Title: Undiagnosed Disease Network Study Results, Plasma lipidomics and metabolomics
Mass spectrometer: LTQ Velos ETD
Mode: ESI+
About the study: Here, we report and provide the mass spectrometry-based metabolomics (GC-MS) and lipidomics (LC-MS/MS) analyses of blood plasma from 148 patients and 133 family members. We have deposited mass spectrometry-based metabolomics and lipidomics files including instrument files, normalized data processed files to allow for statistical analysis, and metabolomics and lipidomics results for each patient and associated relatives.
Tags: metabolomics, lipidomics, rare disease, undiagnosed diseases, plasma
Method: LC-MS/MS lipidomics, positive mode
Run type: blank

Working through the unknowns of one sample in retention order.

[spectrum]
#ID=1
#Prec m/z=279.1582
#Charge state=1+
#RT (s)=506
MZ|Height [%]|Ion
149.023|100|C8H5O3+ loss of C8H18O
220.971|6|
Assignment: Likely formula C16H22O4 ([M+H]+, ion C16H23O4+). Class: Benzene and substituted derivatives.
Chance of each structure for C16H22O4 [M+H]+: Dibutyl phthalate, CCCCOC(=O)c1ccccc1C(=O)OCCCC 0.30; Diisobutyl phthalate, CC(C)COC(=O)c1ccccc1C(=O)OCC(C)C 0.11; MEHP, CCCCC(CC)COC(=O)c1ccccc1C(=O)O 0.08; Octyl hydrogen phthalate, CCCCCCCCOC(=O)c1ccccc1C(=O)O 0.05; not listed 0.46

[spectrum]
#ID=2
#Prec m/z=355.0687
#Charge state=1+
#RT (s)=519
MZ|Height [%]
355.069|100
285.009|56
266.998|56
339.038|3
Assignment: Reads as siloxane background ion.

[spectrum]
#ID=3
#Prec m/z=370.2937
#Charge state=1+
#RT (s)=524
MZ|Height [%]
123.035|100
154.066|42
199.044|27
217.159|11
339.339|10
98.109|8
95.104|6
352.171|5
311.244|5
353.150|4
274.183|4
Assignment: Best ion formula, uncertain: C21H40NO4+. This scan alone may not settle the call.

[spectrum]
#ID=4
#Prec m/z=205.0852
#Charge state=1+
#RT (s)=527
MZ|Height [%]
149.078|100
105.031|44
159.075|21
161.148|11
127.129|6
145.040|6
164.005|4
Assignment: Best ion formula, uncertain: C12H13O3+. This scan alone may not settle the call. Much of the strong signal is not assigned to this ion.

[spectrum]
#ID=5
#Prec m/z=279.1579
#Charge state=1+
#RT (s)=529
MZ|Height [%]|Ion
149.023|100|C8H5O3+ loss of C8H18O
220.970|6|
Assignment: Likely formula C16H22O4 ([M+H]+, ion C16H23O4+). Class: Benzene and substituted derivatives.
Chance of each structure for C16H22O4 [M+H]+: Dibutyl phthalate, CCCCOC(=O)c1ccccc1C(=O)OCCCC 0.30; Diisobutyl phthalate, CC(C)COC(=O)c1ccccc1C(=O)OCC(C)C 0.11; MEHP, CCCCC(CC)COC(=O)c1ccccc1C(=O)O 0.08; Octyl hydrogen phthalate, CCCCCCCCOC(=O)c1ccccc1C(=O)O 0.05; not listed 0.46

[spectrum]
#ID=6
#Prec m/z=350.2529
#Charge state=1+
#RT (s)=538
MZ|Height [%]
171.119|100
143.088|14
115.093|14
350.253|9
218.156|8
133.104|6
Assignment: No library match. Candidate ion formulas, none certain: C21H36NOS+ (score 0.30, explains 82%).

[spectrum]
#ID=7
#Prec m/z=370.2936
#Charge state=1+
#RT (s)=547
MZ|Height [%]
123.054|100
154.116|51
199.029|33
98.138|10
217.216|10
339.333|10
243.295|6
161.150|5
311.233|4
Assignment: Best ion formula, uncertain: C21H40NO4+. This scan alone may not settle the call. Much of the strong signal is not assigned to this ion.

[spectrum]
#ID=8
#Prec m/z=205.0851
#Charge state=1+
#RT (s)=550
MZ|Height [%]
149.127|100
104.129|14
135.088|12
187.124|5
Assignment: Best ion formula, uncertain: C12H13O3+. This scan alone may not settle the call. Much of the strong signal is not assigned to this ion.

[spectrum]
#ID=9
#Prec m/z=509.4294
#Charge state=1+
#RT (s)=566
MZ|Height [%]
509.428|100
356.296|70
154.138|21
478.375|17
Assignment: Best ion formula, uncertain: C30H57N2O4+. This scan alone may not settle the call.

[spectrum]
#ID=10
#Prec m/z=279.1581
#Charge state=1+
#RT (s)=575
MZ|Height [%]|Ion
149.023|100|C8H5O3+ loss of C8H18O
220.971|8|
Assignment: Likely formula C16H22O4 ([M+H]+, ion C16H23O4+). Class: Benzene and substituted derivatives.
Chance of each structure for C16H22O4 [M+H]+: Dibutyl phthalate, CCCCOC(=O)c1ccccc1C(=O)OCCCC 0.30; Diisobutyl phthalate, CC(C)COC(=O)c1ccccc1C(=O)OCC(C)C 0.11; MEHP, CCCCC(CC)COC(=O)c1ccccc1C(=O)O 0.08; Octyl hydrogen phthalate, CCCCCCCCOC(=O)c1ccccc1C(=O)O 0.05; not listed 0.46

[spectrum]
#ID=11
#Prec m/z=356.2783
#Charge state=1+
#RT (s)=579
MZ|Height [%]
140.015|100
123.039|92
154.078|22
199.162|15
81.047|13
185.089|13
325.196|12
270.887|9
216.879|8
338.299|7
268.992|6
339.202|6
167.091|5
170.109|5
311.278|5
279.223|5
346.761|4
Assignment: Best ion formula, uncertain: C20H38NO4+. Much of the strong signal is not assigned to this ion.

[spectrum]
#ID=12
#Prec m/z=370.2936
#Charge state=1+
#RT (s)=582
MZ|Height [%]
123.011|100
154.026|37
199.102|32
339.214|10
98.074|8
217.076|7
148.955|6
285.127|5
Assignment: Best ion formula, uncertain: C21H40NO4+. This scan alone may not settle the call.

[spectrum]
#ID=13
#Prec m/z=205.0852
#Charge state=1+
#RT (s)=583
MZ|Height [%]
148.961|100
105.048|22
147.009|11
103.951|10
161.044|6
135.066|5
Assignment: Best ion formula, uncertain: C12H13O3+. This scan alone may not settle the call. Much of the strong signal is not assigned to this ion.

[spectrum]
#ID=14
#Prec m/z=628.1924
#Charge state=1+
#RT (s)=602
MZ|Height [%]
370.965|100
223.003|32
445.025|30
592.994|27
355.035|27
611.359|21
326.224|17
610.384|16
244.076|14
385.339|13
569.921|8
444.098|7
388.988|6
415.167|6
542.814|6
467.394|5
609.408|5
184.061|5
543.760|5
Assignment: Reads as siloxane background ion. This scan alone may not settle the call.

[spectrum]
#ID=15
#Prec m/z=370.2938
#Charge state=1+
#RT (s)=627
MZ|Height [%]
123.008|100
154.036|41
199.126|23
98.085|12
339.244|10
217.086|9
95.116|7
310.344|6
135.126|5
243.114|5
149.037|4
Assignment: Best ion formula, uncertain: C21H40NO4+. This scan alone may not settle the call.

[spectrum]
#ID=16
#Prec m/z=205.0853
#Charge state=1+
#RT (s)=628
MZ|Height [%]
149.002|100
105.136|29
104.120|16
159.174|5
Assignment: Best ion formula, uncertain: C12H13O3+. This scan alone may not settle the call. Much of the strong signal is not assigned to this ion.
